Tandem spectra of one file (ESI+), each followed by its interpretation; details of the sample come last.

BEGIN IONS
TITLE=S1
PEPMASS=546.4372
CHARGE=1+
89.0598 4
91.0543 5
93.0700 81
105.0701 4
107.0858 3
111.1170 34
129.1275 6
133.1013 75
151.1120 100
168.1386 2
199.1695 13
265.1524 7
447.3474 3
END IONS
Best ion formula, uncertain: C30H60NO7+. (p = 0.64). tR 11.3 min.
Fragment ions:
91.0543 C7H7+
93.0700 C7H9+
111.1170 C8H15+
129.1275 C8H17O+
133.1013 C10H13+
151.1120 C10H15O+
199.1695 C12H23O2+

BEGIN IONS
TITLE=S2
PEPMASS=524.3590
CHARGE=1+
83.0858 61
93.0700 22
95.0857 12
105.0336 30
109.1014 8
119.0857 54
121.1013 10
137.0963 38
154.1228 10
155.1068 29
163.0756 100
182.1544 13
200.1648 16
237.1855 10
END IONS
Best ion formula, uncertain: C29H50NO7+. (p = 0.54). tR 11.1 min.
Fragment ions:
83.0858 C6H11+
93.0700 C7H9+
95.0857 C7H11+
105.0336 C7H5O+
109.1014 C8H13+
119.0857 C9H11+
121.1013 C9H13+
137.0963 C9H13O+
154.1228 C9H16NO+
155.1068 C9H15O2+
163.0756 C10H11O2+
182.1544 C11H20NO+
200.1648 C11H22NO2+
237.1855 C15H25O2+

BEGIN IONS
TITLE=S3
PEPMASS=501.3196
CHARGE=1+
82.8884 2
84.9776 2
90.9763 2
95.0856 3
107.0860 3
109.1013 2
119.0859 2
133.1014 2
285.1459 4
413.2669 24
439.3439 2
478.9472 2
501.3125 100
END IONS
Fragments with one fitting formula: 133.1014 C10H13+, 119.0859 C9H11+, 109.1013 C8H13+, 107.0860 C8H11+, 95.0856 C7H11+. Formula candidates: C23H50O9P+ (67% of fragment height); C28H46NaO6+ (67% of fragment height); C25H50KO7+ (67% of fragment height). tR 11.5 min.

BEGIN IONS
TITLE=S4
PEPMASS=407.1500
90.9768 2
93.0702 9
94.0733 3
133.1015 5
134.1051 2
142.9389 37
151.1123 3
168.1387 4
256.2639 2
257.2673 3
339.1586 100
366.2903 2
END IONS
Fragments with one fitting formula: 133.1015 C10H13+, 93.0702 C7H9+. tR 11.7 min.

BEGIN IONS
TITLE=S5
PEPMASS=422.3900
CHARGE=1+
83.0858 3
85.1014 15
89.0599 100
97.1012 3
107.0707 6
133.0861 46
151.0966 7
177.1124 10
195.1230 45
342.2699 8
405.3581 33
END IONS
Fragments with one fitting formula: 133.0861 C6H13O3+, 107.0707 C4H11O3+, 89.0599 C4H9O2+, 85.1014 C6H13+. Often a marker: 133.0861 (polyethylene glycol unit), 89.0599 (polyethylene glycol unit); isomers are possible. tR 11.6 min.

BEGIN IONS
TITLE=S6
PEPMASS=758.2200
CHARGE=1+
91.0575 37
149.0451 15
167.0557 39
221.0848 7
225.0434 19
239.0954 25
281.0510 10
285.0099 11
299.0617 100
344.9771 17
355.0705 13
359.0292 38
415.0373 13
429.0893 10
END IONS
Likely siloxane background ion. (p = 0.95). tR 11.4 min.

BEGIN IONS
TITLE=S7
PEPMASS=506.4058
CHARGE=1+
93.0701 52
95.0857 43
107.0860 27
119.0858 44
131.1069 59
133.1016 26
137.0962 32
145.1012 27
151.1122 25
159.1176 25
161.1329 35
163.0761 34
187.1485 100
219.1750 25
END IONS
Best ion formula, uncertain: C27H56NO7+. Another ion of the same compound would help confirm this. (p = 0.63). tR 11.1 min.
Fragment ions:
93.0701 C7H9+
95.0857 C7H11+
107.0860 C8H11+
119.0858 C9H11+
131.1069 C7H15O2+
133.1016 C10H13+
137.0962 C9H13O+
145.1012 C11H13+
151.1122 C10H15O+
159.1176 C12H15+
161.1329 C12H17+
163.0761 C10H11O2+
187.1485 C14H19+
219.1750 C15H23O+

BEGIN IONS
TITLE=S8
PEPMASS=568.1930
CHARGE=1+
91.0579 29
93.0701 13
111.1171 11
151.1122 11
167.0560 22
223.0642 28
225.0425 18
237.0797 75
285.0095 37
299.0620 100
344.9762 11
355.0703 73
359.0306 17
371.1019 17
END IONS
Likely siloxane background ion. (p = 0.95). tR 11.8 min.

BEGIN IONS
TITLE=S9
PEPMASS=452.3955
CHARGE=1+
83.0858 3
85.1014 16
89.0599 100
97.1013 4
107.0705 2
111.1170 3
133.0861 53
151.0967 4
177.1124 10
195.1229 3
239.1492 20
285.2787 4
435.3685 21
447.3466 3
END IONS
[M+NH4]+ of C24H50O6; probably CCCCCCCCCCCCCCOCCOCCOCCOCCOCCO or a near isomer. (p = 0.73). tR 11.3 min.
Fragment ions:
85.1014 C6H13+
151.0967 C6H15O4+
239.1492 C10H23O6+
435.3685 C24H51O6+ (NH3 lost)
Structure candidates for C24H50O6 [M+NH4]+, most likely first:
CCCCCCCCCCCCCCOCCOCCOCCOCCOCCO 0.73
something else 0.27

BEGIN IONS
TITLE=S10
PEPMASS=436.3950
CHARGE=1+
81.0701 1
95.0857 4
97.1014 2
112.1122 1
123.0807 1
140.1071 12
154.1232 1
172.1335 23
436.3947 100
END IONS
Fragments with one fitting formula: 172.1335 C9H18NO2+, 140.1071 C8H14NO+, 112.1122 C7H14N+, 97.1014 C7H13+, 95.0857 C7H11+. tR 11.8 min.

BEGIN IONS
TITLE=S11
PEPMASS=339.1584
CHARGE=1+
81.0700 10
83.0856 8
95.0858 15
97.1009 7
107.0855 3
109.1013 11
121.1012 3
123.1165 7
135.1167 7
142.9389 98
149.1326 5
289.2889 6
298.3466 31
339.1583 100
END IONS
Fragments with one fitting formula: 149.1326 C11H17+, 135.1167 C10H15+, 123.1165 C9H15+, 109.1013 C8H13+, 97.1009 C7H13+, 95.0858 C7H11+, 83.0856 C6H11+, 81.0700 C6H9+. tR 11.7 min.

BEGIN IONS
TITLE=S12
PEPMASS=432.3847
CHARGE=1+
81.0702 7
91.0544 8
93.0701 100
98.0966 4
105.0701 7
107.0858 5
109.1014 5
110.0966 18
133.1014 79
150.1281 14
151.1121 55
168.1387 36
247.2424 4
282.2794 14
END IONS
C28H50NO2+; most likely C28H49NO2 as [M+H]+. No structure assigned. (p = 0.77). tR 11.7 min.
Fragment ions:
81.0702 C6H9+
91.0544 C7H7+
93.0701 C7H9+
98.0966 C6H12N+
105.0701 C8H9+
107.0858 C8H11+
109.1014 C8H13+
110.0966 C7H12N+
133.1014 C10H13+
150.1281 C10H16N+
151.1121 C10H15O+
168.1387 C10H18NO+
247.2424 C18H31+
282.2794 C18H36NO+

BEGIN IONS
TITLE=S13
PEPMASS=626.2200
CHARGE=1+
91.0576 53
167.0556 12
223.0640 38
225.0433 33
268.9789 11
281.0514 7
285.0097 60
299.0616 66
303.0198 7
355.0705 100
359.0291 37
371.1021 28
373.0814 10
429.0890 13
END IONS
Likely siloxane background ion. (p = 0.95). tR 11.4 min.

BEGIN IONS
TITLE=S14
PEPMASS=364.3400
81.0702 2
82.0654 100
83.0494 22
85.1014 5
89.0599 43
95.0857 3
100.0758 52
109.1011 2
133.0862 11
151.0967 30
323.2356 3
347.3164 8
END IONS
Fragments with one fitting formula: 133.0862 C6H13O3+, 100.0758 C5H10NO+, 89.0599 C4H9O2+, 85.1014 C6H13+, 83.0494 C5H7O+, 82.0654 C5H8N+. Often a marker: 89.0599 (polyethylene glycol unit); isomers are possible. tR 11.4 min.

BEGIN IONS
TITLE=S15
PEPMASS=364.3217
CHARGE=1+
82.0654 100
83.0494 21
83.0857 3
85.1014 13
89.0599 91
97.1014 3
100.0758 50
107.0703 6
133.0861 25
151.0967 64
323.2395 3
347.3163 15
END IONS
Composition C23H42NO2+; not identified further. This scan alone may not settle the call. (p = 0.97). tR 11.4 min.
Fragment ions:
82.0654 C5H8N+
83.0494 C5H7O+
85.1014 C6H13+
100.0758 C5H10NO+

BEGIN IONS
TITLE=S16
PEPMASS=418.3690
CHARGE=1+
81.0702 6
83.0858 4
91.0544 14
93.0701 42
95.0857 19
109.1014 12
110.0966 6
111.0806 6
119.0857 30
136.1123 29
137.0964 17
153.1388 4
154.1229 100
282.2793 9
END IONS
Best ion formula, uncertain: C27H48NO2+. (p = 0.60). tR 11.7 min.
Fragment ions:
81.0702 C6H9+
91.0544 C7H7+
93.0701 C7H9+
95.0857 C7H11+
109.1014 C8H13+
110.0966 C7H12N+
111.0806 C7H11O+
119.0857 C9H11+
136.1123 C9H14N+
137.0964 C9H13O+
154.1229 C9H16NO+
282.2793 C18H36NO+

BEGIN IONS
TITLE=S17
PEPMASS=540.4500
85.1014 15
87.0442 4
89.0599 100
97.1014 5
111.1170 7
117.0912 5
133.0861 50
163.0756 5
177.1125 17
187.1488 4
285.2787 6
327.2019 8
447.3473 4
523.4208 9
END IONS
[M+NH4]+ of C28H58O8; a weak lead is CCCCCCCCCCCCCCOCCOCCOCCOCCOCCOCCOCCO or something close to it. Likely class: Organooxygen compounds. (p = 0.52). tR 11.3 min.
Fragment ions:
85.1014 C6H13+
87.0442 C4H7O2+
97.1014 C7H13+
111.1170 C8H15+
117.0912 C6H13O2+
163.0756 C10H11O2+
285.2787 C18H37O2+
327.2019 C14H31O8+
523.4208 C28H59O8+ (NH3 lost)
Structure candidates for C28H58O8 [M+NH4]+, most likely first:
CCCCCCCCCCCCCCOCCOCCOCCOCCOCCOCCOCCO 0.52
something else 0.48

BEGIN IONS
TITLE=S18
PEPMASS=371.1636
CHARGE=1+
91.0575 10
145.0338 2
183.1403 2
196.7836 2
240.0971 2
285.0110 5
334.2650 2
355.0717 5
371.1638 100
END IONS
Likely siloxane background ion. This scan alone may not settle the call. (p = 0.93). tR 11.8 min.

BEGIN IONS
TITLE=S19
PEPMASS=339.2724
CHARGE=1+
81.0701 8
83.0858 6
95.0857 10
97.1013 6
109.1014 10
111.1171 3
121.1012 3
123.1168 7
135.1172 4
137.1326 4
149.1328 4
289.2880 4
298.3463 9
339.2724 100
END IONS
Fragments with one fitting formula: 149.1328 C11H17+, 137.1326 C10H17+, 135.1172 C10H15+, 123.1168 C9H15+, 121.1012 C9H13+, 111.1171 C8H15+, 109.1014 C8H13+, 97.1013 C7H13+, 95.0857 C7H11+, 83.0858 C6H11+, 81.0701 C6H9+. tR 11.5 min.

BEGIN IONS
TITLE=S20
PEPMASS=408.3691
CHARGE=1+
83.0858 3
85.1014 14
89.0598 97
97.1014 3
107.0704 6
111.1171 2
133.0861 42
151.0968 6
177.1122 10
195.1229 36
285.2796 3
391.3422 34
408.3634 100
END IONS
Neutral losses: NH3 to 391.3422. Fragments with one fitting formula: 151.0968 C6H15O4+, 133.0861 C6H13O3+, 107.0704 C4H11O3+, 89.0598 C4H9O2+, 85.1014 C6H13+. Often a marker: 133.0861 (polyethylene glycol unit), 89.0598 (polyethylene glycol unit); isomers are possible. tR 11.3 min.

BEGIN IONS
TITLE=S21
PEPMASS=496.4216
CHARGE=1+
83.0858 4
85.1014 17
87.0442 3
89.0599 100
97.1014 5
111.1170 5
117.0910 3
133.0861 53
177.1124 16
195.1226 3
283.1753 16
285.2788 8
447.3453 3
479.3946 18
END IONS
[M+NH4]+ of C26H54O7; a weak lead is 3,6,9,12,15,18-Hexaoxadotriacontan-1-ol, CCCCCCCCCCCCCCOCCOCCOCCOCCOCCOCCO or something close to it. (p = 0.59). tR 11.3 min.
Fragment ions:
83.0858 C6H11+
85.1014 C6H13+
97.1014 C7H13+
111.1170 C8H15+
283.1753 C12H27O7+
479.3946 C26H55O7+ (NH3 lost)
Structure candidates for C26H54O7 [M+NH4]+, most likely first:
3,6,9,12,15,18-Hexaoxadotriacontan-1-ol, CCCCCCCCCCCCCCOCCOCCOCCOCCOCCOCCO 0.59
something else 0.41

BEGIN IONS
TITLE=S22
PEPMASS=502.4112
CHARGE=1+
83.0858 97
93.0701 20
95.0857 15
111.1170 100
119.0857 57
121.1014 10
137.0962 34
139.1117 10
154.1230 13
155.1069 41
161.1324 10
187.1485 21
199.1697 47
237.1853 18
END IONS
Best ion formula, uncertain: C28H56NO6+. Another ion of the same compound would help confirm this. (p = 0.75). tR 11.8 min.
Fragment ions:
83.0858 C6H11+
93.0701 C7H9+
95.0857 C7H11+
111.1170 C8H15+
119.0857 C9H11+
121.1014 C9H13+
137.0962 C9H13O+
139.1117 C9H15O+
154.1230 C9H16NO+
155.1069 C9H15O2+
161.1324 C12H17+
187.1485 C14H19+
199.1697 C12H23O2+
237.1853 C15H25O2+

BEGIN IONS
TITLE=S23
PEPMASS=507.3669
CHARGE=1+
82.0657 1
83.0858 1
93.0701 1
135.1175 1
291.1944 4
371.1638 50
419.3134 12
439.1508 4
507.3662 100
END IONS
Best ion formula, uncertain: C28H52NaO6+. Another ion of the same compound would help confirm this. tR 11.8 min.

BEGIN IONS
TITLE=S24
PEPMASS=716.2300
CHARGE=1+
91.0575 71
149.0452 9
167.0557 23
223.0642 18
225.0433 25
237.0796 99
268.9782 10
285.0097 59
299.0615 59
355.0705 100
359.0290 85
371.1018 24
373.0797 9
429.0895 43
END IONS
Likely siloxane background ion. (p = 0.95). tR 11.4 min.

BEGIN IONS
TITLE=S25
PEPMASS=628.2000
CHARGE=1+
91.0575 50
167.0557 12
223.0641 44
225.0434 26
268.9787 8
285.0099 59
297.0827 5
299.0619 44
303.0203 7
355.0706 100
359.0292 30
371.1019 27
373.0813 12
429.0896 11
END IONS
Likely siloxane background ion. (p = 0.95). tR 11.5 min.

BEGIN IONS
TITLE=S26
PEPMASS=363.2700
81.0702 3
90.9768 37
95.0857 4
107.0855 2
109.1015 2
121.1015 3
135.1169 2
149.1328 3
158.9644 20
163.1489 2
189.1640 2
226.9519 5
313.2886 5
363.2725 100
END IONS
Fragments with one fitting formula: 163.1489 C12H19+, 149.1328 C11H17+, 135.1169 C10H15+, 121.1015 C9H13+, 109.1015 C8H13+, 107.0855 C8H11+, 95.0857 C7H11+, 81.0702 C6H9+. tR 11.6 min.

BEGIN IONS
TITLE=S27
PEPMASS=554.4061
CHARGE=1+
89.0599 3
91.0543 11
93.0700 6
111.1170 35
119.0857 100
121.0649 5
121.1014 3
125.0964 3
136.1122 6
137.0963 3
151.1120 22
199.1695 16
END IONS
Best ion formula, uncertain: C31H56NO7+. This scan alone may not settle the call. (p = 0.69). tR 11.5 min.
Fragment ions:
91.0543 C7H7+
93.0700 C7H9+
111.1170 C8H15+
119.0857 C9H11+
121.0649 C8H9O+
136.1122 C9H14N+
151.1120 C10H15O+
199.1695 C12H23O2+

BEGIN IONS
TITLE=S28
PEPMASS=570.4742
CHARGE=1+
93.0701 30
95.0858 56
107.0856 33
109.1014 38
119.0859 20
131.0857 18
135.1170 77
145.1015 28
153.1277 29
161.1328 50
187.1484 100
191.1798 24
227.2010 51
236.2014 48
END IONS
Formula candidates: C33H64NO6+ (100% of fragment height). Assuming C33H64NO6+: assigned ions: 236.2014 C15H26NO+, 227.2010 C14H27O2+, 191.1798 C14H23+, 187.1484 C14H19+, 161.1328 C12H17+, 153.1277 C10H17O+, 145.1015 C11H13+, 135.1170 C10H15+, 131.0857 C10H11+, 119.0859 C9H11+, 109.1014 C8H13+, 107.0856 C8H11+, 95.0858 C7H11+, 93.0701 C7H9+. tR 11.8 min.

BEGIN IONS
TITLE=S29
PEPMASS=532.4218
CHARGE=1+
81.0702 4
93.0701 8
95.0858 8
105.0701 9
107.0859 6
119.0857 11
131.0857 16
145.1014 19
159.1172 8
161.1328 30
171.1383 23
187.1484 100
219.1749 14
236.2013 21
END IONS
Best ion formula, uncertain: C29H58NO7+. (p = 0.56). tR 11.5 min.
Fragment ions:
81.0702 C6H9+
93.0701 C7H9+
95.0858 C7H11+
105.0701 C8H9+
107.0859 C8H11+
119.0857 C9H11+
131.0857 C10H11+
145.1014 C11H13+
159.1172 C12H15+
161.1328 C12H17+
171.1383 C10H19O2+
187.1484 C14H19+
219.1749 C15H23O+
236.2013 C15H26NO+

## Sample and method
Source given for the study: environmental samples
Acquired on: Q Exactive
Extract: solid-phase extraction (PPL)
Setting: coral reef, Moorea
Material: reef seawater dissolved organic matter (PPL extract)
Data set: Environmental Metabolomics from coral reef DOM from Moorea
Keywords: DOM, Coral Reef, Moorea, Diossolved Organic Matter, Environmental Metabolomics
